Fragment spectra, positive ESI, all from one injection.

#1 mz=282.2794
strong (>30%): 83.0857 [C6H11+] 97.1013 [C7H13+] 135.1170 [C10H15+] 247.2419 [C18H31+ (loss of H2O + NH3)] 265.2532 [C18H33O+ (loss of NH3)] 282.2792 [C18H36NO+ (precursor)]
medium (5-30%): 79.0546 [C6H7+] 81.0700 [C6H9+] 85.1014 [C6H13+] 86.0600 [C4H8NO+] 93.0701 [C7H9+] 95.0856 [C7H11+] 97.0648 [C6H9O+] 100.0757 [C5H10NO+] 107.0857 [C8H11+] 109.1011 [C8H13+] 111.0802 [C7H11O+] 111.1168 [C8H15+] 114.0912 [C6H12NO+] 121.1012 [C9H13+] 123.1169 [C9H15+] 125.0960 [C8H13O+] 128.1071 [C7H14NO+] 139.1117 [C9H15O+] 142.1230 [C8H16NO+] 149.1326 [C11H17+] 151.1479 [C11H19+] 153.1274 [C10H17O+] 163.1481 165.1635 [C12H21+] 177.1637 191.1791 200.0926 241.1193
weak (<5%): 125.1326 [C9H17+] 167.1421
Assignment: A weak lead: FA 18:1 amide, C18H35NO, [M+H]+. tR 12.3 min.

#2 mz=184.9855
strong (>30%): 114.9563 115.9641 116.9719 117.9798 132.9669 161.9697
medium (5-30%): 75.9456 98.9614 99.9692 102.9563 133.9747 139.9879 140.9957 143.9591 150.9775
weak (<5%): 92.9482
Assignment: Reads as inorganic or metal-containing ion. tR 12.4 min.

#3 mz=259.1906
strong (>30%): 101.0598 [C5H9O2+] 111.0441 [C6H7O2+] 129.0547 [C6H9O3+] 147.0653 [C6H11O4+]
medium (5-30%): 77.0059 83.0493 [C5H7O+] 83.0858 [C6H11+]
weak (<5%): 97.1014 [C7H13+]
Assignment: Likely Mono(2-ethylhexyl) adipate, CCCCC(CC)COC(=O)CCCCC(=O)O or a close isomer (C14H26O4, [M+H]+). tR 12.2 min.
Structure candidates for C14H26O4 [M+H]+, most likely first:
- 0.31 Mono(2-ethylhexyl) adipate, CCCCC(CC)COC(=O)CCCCC(=O)O
- 0.04 Diisobutyl adipate, CC(C)COC(=O)CCCCC(=O)OCC(C)C
- 0.65 something else

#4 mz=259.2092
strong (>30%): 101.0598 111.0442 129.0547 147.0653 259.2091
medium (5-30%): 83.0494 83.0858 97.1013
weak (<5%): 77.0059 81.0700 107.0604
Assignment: Composition C15H31OS+; not identified further. This scan alone may not settle the call. Some main peaks are unassigned, so the spectrum may be mixed. tR 12.3 min.

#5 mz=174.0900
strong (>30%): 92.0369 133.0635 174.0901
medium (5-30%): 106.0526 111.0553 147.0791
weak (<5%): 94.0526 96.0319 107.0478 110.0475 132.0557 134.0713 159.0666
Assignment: Mass differences fit HCN to 147.0791. Low-mass fragments fit 134.0713 C7H8N3+, 132.0557 C7H6N3+. No formula scored well. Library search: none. tR 12.2 min.

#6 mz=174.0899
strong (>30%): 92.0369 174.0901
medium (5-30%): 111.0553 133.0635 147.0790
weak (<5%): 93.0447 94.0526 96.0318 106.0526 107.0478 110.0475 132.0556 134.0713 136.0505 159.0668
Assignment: Mass differences fit HCN to 147.0790. Low-mass fragments fit 134.0713 C7H8N3+, 132.0556 C7H6N3+. No formula scored well. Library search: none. tR 12.4 min.

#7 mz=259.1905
strong (>30%): 101.0598 [C5H9O2+] 111.0441 [C6H7O2+] 129.0547 [C6H9O3+] 147.0653 [C6H11O4+]
medium (5-30%): 83.0493 [C5H7O+]
weak (<5%): 83.0857 [C6H11+] 97.1012
Assignment: Likely Mono(2-ethylhexyl) adipate, CCCCC(CC)COC(=O)CCCCC(=O)O or a close isomer (C14H26O4, [M+H]+). Class: Fatty Acyls. tR 12.5 min.
Structure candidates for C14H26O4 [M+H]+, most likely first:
- 0.31 Mono(2-ethylhexyl) adipate, CCCCC(CC)COC(=O)CCCCC(=O)O
- 0.04 Diisobutyl adipate, CC(C)COC(=O)CCCCC(=O)OCC(C)C
- 0.65 something else

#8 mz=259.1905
strong (>30%): 101.0598 [C5H9O2+] 111.0441 [C6H7O2+] 129.0547 [C6H9O3+] 147.0653 [C6H11O4+]
medium (5-30%): 83.0493 [C5H7O+]
Assignment: Likely Mono(2-ethylhexyl) adipate, CCCCC(CC)COC(=O)CCCCC(=O)O or a close isomer (C14H26O4, [M+H]+). Class: Fatty Acyls. tR 12.1 min.
Structure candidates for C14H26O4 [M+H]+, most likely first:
- 0.31 Mono(2-ethylhexyl) adipate, CCCCC(CC)COC(=O)CCCCC(=O)O
- 0.04 Diisobutyl adipate, CC(C)COC(=O)CCCCC(=O)OCC(C)C
- 0.65 something else

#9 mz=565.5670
strong (>30%): 281.2952 [C18H37N2+] 282.2793 [C18H36NO+] 309.3266 [C20H41N2+] 310.3105 [C20H40NO+]
medium (5-30%): 299.3060 [C18H39N2O+] 327.3368 [C20H43N2O+] 565.5663 [C36H73N2O2+ (precursor)]
Assignment: Likely N-[2-(hexadecanoylamino)ethyl]octadecanamide, CCCCCCCCCCCCCCCCCC(=O)NCCNC(=O)CCCCCCCCCCCCCCC or a close isomer (C36H72N2O2, [M+H]+). tR 12.2 min.
Structure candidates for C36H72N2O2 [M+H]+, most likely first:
- 0.73 N-[2-(hexadecanoylamino)ethyl]octadecanamide, CCCCCCCCCCCCCCCCCC(=O)NCCNC(=O)CCCCCCCCCCCCCCC
- 0.27 something else

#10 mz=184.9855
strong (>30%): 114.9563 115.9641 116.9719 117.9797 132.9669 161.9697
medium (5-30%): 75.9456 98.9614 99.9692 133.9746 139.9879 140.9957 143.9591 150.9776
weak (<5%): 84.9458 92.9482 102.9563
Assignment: Reads as inorganic or metal-containing ion. tR 12.5 min.

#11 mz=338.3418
strong (>30%): 83.0857 [C6H11+] 95.0856 [C7H11+] 97.1012 [C7H13+] 321.3159 [C22H41O+ (loss of NH3)] 338.3422 [C22H44NO+ (precursor)]
medium (5-30%): 81.0701 [C6H9+] 85.1014 [C6H13+] 86.0603 [C4H8NO+] 93.0700 [C7H9+] 97.0650 [C6H9O+] 100.0759 [C5H10NO+] 107.0857 [C8H11+] 109.1011 [C8H13+] 111.0807 [C7H11O+] 111.1170 [C8H15+] 114.0915 [C6H12NO+] 121.1012 [C9H13+] 123.1165 [C9H15+] 125.0963 [C8H13O+] 125.1324 [C9H17+] 128.1071 [C7H14NO+] 135.1169 [C10H15+] 139.1118 [C9H15O+] 142.1232 [C8H16NO+] 149.1322 [C11H17+] 163.1480 [C12H19+] 177.1637 [C13H21+] 303.3053 [C22H39+ (loss of H2O + NH3)]
weak (<5%): 79.0542 [C6H7+] 137.1327 [C10H17+] 153.1277 [C10H17O+] 156.1384 [C9H18NO+] 198.1848 [C12H24NO+] 219.2120 254.2475 [C16H32NO+ (loss of C6H12)] 268.2635 [C17H34NO+ (loss of C5H10)]
Assignment: Likely formula C22H43NO ([M+H]+, ion C22H44NO+). tR 12.5 min.

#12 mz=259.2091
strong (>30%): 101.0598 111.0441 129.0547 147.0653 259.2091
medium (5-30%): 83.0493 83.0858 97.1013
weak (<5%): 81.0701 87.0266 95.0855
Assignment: Composition C15H31OS+; not identified further. This scan alone may not settle the call. Some main peaks are unassigned, so the spectrum may be mixed. tR 12.5 min.

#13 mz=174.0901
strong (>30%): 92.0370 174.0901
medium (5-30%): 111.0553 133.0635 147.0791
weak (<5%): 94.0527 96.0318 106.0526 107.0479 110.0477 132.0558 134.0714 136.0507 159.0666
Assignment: Mass differences fit HCN to 147.0791. Low-mass fragments fit 134.0714 C7H8N3+, 132.0558 C7H6N3+. No formula scored well. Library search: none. tR 12.3 min.

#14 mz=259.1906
strong (>30%): 101.0598 [C5H9O2+] 111.0441 [C6H7O2+] 129.0546 [C6H9O3+] 147.0652 [C6H11O4+]
medium (5-30%): 77.0056 83.0493 [C5H7O+] 83.0856 [C6H11+] 97.1013 [C7H13+]
weak (<5%): 81.0700 87.0263 95.0854
Assignment: Likely Mono(2-ethylhexyl) adipate, CCCCC(CC)COC(=O)CCCCC(=O)O or a close isomer (C14H26O4, [M+H]+). Class: Fatty Acyls. tR 12.3 min.
Structure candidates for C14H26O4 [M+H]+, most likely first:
- 0.31 Mono(2-ethylhexyl) adipate, CCCCC(CC)COC(=O)CCCCC(=O)O
- 0.04 Diisobutyl adipate, CC(C)COC(=O)CCCCC(=O)OCC(C)C
- 0.65 something else

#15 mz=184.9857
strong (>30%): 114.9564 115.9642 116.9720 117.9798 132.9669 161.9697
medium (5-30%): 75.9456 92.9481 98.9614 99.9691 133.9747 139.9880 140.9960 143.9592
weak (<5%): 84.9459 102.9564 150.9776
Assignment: Reads as inorganic or metal-containing ion. tR 12.3 min.

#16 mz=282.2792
strong (>30%): 83.0857 [C6H11+] 95.0855 [C7H11+] 97.1013 [C7H13+] 247.2420 [C18H31+ (loss of H2O + NH3)] 282.2791 [C18H36NO+ (precursor)]
medium (5-30%): 79.0544 [C6H7+] 81.0701 [C6H9+] 85.1014 [C6H13+] 86.0604 [C4H8NO+] 93.0697 [C7H9+] 97.0647 [C6H9O+] 100.0758 [C5H10NO+] 107.0855 [C8H11+] 109.1012 [C8H13+] 111.0804 [C7H11O+] 111.1170 [C8H15+] 114.0913 [C6H12NO+] 121.1011 [C9H13+] 123.1168 [C9H15+] 125.0964 [C8H13O+] 128.1070 [C7H14NO+] 135.1169 [C10H15+] 139.1119 [C9H15O+] 142.1227 [C8H16NO+] 149.1322 [C11H17+] 163.1483 165.1636 [C12H21+] 177.1640 191.1797 241.1181 265.2532 [C18H33O+ (loss of NH3)]
weak (<5%): 83.0492 [C5H7O+] 137.1326 [C10H17+] 156.1391 [C9H18NO+] 184.1699 [C11H22NO+ (loss of C7H14)] 200.0927
Assignment: A weak lead: FA 18:1 amide, C18H35NO, [M+H]+. tR 12.4 min.

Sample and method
Source given for the study: environmental samples
Instrument: Q Exactive
Study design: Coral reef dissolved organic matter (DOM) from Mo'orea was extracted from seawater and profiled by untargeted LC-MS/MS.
Material: seawater DOM (PPL extract)
Method: Q Exactive LC-MS/MS, PPL extract
Setting: coral reef, Mo'orea
Dataset: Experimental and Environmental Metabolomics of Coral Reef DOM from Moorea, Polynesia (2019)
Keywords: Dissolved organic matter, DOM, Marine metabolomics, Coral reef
